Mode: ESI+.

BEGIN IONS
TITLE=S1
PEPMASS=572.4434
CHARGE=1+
71.084 10 C5H11+
133.086 27 C6H13O3+
177.111 23 C8H17O4+
236.163 10 C14H22NO2+
263.150 13 C12H23O6+
415.257 28
468.348 33
471.055 11
555.409 36 C28H59O10+ loss of NH3
572.437 100 C28H62NO10+ precursor
END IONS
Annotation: Best ion formula, uncertain: C28H62NO10+. (p = 0.74). RT = 319 s

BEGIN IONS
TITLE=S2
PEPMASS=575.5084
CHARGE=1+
69.070 100 C5H9+
71.086 31 C5H11+
81.070 23 C6H9+
95.085 24 C7H11+
119.083 21
123.117 33 C9H15+
191.103 15
263.246 22
415.189 29
575.501 53 C37H67O4+ precursor
END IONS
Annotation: Best ion formula, uncertain: C37H67O4+. This scan alone may not settle the call. (p = 0.76). RT = 340 s

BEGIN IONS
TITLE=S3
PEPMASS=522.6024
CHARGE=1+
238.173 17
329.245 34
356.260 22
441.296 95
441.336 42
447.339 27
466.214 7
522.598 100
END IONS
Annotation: Best ion formula, uncertain: C36H76N+. Some main peaks are unassigned, so the spectrum may be mixed. RT = 317 s

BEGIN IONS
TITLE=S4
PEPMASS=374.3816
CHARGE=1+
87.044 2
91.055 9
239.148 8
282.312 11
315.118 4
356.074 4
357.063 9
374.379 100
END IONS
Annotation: Ion formula C26H48N+; adduct and structure open. RT = 321 s

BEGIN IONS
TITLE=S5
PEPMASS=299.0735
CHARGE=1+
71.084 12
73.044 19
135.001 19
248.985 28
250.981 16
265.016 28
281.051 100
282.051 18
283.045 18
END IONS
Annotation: Likely siloxane background ion. This scan alone may not settle the call. (p = 0.93). RT = 324 s

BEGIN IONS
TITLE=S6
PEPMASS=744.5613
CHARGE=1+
184.074 35 C5H15NO4P+
265.111 3
429.090 2
454.248 4
577.128 6
667.131 1
744.554 100 C41H79NO8P+ precursor
END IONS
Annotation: Best ion formula, uncertain: C41H79NO8P+. (p = 0.75). RT = 370 s

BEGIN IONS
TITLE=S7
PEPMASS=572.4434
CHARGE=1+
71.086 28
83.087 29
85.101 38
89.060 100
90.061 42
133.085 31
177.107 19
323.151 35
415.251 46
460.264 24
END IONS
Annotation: Fragments with one fitting formula: 89.060 C4H9O2+, 85.101 C6H13+, 71.086 C5H11+. Possible markers: 89.060 (polyethylene glycol unit). Formula: undetermined. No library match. RT = 355 s

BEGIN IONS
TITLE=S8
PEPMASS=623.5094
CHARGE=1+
95.086 30 C7H11+
117.068 25
119.085 30 C9H11+
125.095 16 C8H13O+
131.084 21
133.099 16
135.117 20 C10H15+
159.115 16
339.286 48
623.502 100 C41H67O4+ precursor
END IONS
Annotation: Best ion formula, uncertain: C41H67O4+. This scan alone may not settle the call. (p = 0.68). RT = 325 s

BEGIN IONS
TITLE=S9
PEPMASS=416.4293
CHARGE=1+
89.060 34
91.054 55 C7H7+
111.079 8
133.084 9
252.988 5
276.089 6
324.358 12
325.368 23
335.226 5
416.425 100 C29H54N+ precursor
END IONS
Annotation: Best ion formula, uncertain: C29H54N+. (p = 0.84). RT = 341 s.
Candidates, with the chance of each: 10% benzyl-icosyl-dimethylazanium, CCCCCCCCCCCCCCCCCCCC[N+](C)(C)Cc1ccccc1 as [M]+; 8% N-benzyldocosan-1-amine, CCCCCCCCCCCCCCCCCCCCCCNCc1ccccc1 as [M+H]+; 6% N-benzyl-20-methylhenicosan-1-amine, CC(C)CCCCCCCCCCCCCCCCCCCNCc1ccccc1 as [M+H]+; 3% N-benzyl-N-undecylundecan-1-amine, CCCCCCCCCCCN(CCCCCCCCCCC)Cc1ccccc1 as [M+H]+; 73% something else

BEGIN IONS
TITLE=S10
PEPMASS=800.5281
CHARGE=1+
69.032 35 C2H6NaO+
83.083 9
146.983 27 C2H5NaO4P+
184.071 10
270.313 9
568.334 12 C28H52NNaO7P+
617.449 59
741.449 100 C41H67NaO8P+ loss of C3H9N
742.447 23
750.499 8 C40H74NNaO8P+ loss of C4H2
END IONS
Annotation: Tentatively the lipid PC 36:6 (C44H76NO8P, [M+Na]+). (p = 0.57). RT = 344 s

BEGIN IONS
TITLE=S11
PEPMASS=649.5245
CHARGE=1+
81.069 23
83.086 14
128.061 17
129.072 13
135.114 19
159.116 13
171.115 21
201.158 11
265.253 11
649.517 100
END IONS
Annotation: Fragments with one fitting formula: 83.086 C6H11+, 81.069 C6H9+. Formula: undetermined. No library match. RT = 333 s

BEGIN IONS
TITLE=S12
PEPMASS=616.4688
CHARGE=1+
85.102 26 C6H13+
89.059 100 C4H9O2+
97.103 7
113.059 15 C6H9O2+
127.074 16
133.085 33 C6H13O3+
199.205 7 C13H27O+
353.214 13
357.061 8
493.055 9
END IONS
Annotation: Tentatively CCCCCCCCCCOCCOCCOCCOCCOCCOCCOCCOCCOCCOCCO or a related isomer (C30H62O11, [M+NH4]+). (p = 0.52). RT = 338 s.
Candidates for C30H62O11 [M+NH4]+, with the chance of each: 34% CCCCCCCCCCOCCOCCOCCOCCOCCOCCOCCOCCOCCOCCO; 66% something else

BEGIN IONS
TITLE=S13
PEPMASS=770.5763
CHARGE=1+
184.073 50 C5H15NO4P+
467.368 1
490.051 5
711.434 2
712.427 3
770.569 100 C43H81NO8P+ precursor
END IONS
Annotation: Best ion formula, uncertain: C43H81NO8P+. Class: Glycerophospholipids. (p = 0.86). RT = 374 s

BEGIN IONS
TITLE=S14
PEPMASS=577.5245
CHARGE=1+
69.070 32 C5H9+
71.086 13 C5H11+
83.086 31 C6H11+
89.058 12
107.084 12
110.102 12
121.100 15 C9H13+
215.143 12 C15H19O+
240.239 11
577.519 100 C37H69O4+ precursor
END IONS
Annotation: Best ion formula, uncertain: C37H69O4+. (p = 0.74). RT = 351 s

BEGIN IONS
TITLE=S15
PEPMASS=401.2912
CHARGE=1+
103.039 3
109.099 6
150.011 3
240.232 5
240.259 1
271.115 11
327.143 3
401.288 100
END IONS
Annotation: Best ion formula, uncertain: C20H42NaO6+. This ion alone may not settle the call. RT = 345 s

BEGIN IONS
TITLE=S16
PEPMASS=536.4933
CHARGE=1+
64.980 15
89.059 25
133.087 58
180.066 24
205.043 30
239.149 76 C10H23O6+
379.305 86 C20H43O6+ loss of C10H23N
455.310 27
519.461 17 C30H63O6+ loss of NH3
536.488 100 C30H66NO6+ precursor
END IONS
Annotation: C30H66NO6+; most likely C30H62O6 as [M+NH4]+. No structure assigned. This scan alone may not settle the call. (p = 0.73). RT = 328 s.
Candidates for C30H62O6 [M+NH4]+, with the chance of each: 18% CCCCCCCCCCOCCOCCOCCOCCOCCOCCCCCCCCCC; 7% CCCCCCCCCCCCCCCCCCCCOCCOCCOCCOCCOCCO (in silico); 75% something else

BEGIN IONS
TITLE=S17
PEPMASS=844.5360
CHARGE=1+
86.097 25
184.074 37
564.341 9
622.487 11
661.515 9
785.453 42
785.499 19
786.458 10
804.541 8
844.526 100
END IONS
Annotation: Precursor loses C3H9N to 785.453. Fragments with one fitting formula: 86.097 C5H12N+. Formula: undetermined. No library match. RT = 366 s

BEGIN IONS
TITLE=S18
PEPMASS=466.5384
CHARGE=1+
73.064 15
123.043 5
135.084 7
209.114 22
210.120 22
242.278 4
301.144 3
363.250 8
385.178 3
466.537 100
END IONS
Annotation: Ion formula C32H68N+; adduct and structure open. This scan alone may not settle the call. RT = 343 s

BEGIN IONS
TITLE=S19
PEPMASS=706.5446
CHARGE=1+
184.073 57 C5H15NO4P+
466.125 4
706.538 100 C38H77NO8P+ precursor
END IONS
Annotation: C38H77NO8P+; most likely C38H76NO8P as [M+H]+. No structure assigned. Class: Glycerophospholipids. (p = 0.85). RT = 371 s

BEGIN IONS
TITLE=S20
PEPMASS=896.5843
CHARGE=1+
341.021 4
666.318 5
790.062 5
802.547 3 C48H78NNaO5P+ loss of C2H6O4
804.545 4
805.809 4
814.533 14
837.505 9 C47H75NaO9P+ loss of C3H9N
837.541 7
896.576 100 C50H84NNaO9P+ precursor
END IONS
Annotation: Likely the lipid PC 42:8;O (C50H84NO9P, [M+Na]+). This scan alone may not settle the call. (p = 0.84). RT = 366 s

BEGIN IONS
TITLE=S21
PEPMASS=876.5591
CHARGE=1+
119.083 4
185.134 3
522.377 5
526.333 3
671.505 4
693.484 48
694.485 6
817.473 38 C47H71NaO8P+ loss of C3H9N
818.478 6
876.551 100 C50H80NNaO8P+ precursor
END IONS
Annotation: Best ion formula, uncertain: C50H80NNaO8P+. This scan alone may not settle the call. (p = 0.70). RT = 354 s

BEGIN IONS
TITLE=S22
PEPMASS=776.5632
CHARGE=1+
135.080 22 C9H11O+
184.074 100 C5H15NO4P+
223.058 38
453.246 11
534.964 28
544.896 24
592.539 34
594.448 25
635.498 31
655.128 17
END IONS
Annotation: Best ion formula, uncertain: C45H79NO7P+. This scan alone may not settle the call. (p = 0.66). RT = 363 s

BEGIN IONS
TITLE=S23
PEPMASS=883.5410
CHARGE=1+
95.084 16
159.112 7
201.159 13
225.165 8
339.290 32 C21H39O3+
413.269 10 C26H37O4+
555.979 5
623.503 100
624.501 8
850.457 8
END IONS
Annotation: C47H80O13P+; most likely C47H79O13P as [M+H]+. No structure assigned. Class: Glycerophospholipids. (p = 0.90). RT = 326 s

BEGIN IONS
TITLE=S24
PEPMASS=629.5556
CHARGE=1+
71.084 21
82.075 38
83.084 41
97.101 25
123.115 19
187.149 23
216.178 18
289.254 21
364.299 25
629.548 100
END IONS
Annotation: Best ion formula, uncertain: C41H73O4+. This scan alone may not settle the call. RT = 362 s

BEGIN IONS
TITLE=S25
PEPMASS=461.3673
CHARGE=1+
71.086 100 C5H11+
85.101 62 C6H13+
149.023 40 C8H5O3+
149.131 12
195.098 18
287.160 7
321.211 5
375.362 8 C26H47O+ loss of C3H2O3
429.485 6
445.121 22
END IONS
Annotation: C29H49O4+; most likely C29H48O4 as [M+H]+. No structure assigned. (p = 0.73). RT = 348 s.
Candidates for C29H48O4 [M+H]+, with the chance of each: 16% CC(C)CCCCCCCCCCOC(=O)c1ccccc1C(=O)OCCCCCC(C)C; 10% 1-O-decyl 2-O-undecyl benzene-1,2-dicarboxylate, CCCCCCCCCCCOC(=O)c1ccccc1C(=O)OCCCCCCCCCC; 6% CC(C)CCCCCCCCOC(=O)c1ccccc1C(=O)OCCCCCCCC(C)C; 5% 2-(18-methylicosoxycarbonyl)benzoic acid, CCC(C)CCCCCCCCCCCCCCCCCOC(=O)c1ccccc1C(=O)O; 4% 1-O-decyl 2-O-(9-methyldecyl) benzene-1,2-dicarboxylate, CCCCCCCCCCOC(=O)c1ccccc1C(=O)OCCCCCCCCC(C)C; 59% something else

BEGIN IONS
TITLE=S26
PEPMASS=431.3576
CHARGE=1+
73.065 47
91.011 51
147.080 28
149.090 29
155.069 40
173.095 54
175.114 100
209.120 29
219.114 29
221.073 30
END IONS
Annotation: Fragments with one fitting formula: 73.065 C4H9O+. Formula: undetermined. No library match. RT = 339 s

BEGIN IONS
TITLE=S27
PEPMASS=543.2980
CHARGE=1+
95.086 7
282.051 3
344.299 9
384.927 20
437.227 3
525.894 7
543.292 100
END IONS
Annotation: Best ion formula, uncertain: C29H44NaO8+. This ion alone may not settle the call. RT = 336 s

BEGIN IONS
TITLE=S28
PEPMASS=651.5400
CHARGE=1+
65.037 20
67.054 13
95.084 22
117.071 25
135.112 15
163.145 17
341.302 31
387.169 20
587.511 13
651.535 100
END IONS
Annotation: Fragments with one fitting formula: 135.112 C5H15N2O2+, 67.054 C5H7+. Formula: undetermined. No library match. RT = 348 s

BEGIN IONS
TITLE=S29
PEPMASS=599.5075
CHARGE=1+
71.086 41 C5H11+
83.087 26 C6H11+
91.054 21 C7H7+
105.070 40 C8H9+
119.086 24 C9H11+
132.087 18
133.100 41 C10H13+
161.135 31
211.044 31
313.273 100 C19H37O3+
END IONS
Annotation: Best ion formula, uncertain: C39H67O4+. This scan alone may not settle the call. (p = 0.85). RT = 337 s

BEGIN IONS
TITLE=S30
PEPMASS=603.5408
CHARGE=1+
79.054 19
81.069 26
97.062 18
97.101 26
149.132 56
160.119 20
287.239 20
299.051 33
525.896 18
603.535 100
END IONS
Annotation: Best ion formula, uncertain: C39H71O4+. RT = 357 s

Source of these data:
MS platform: 6560 Q-TOF LC/MS
Study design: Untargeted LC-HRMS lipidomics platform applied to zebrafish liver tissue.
Run details: run type: pooled QC
Study: Lipidomics of zebrafish liver tissues
Repository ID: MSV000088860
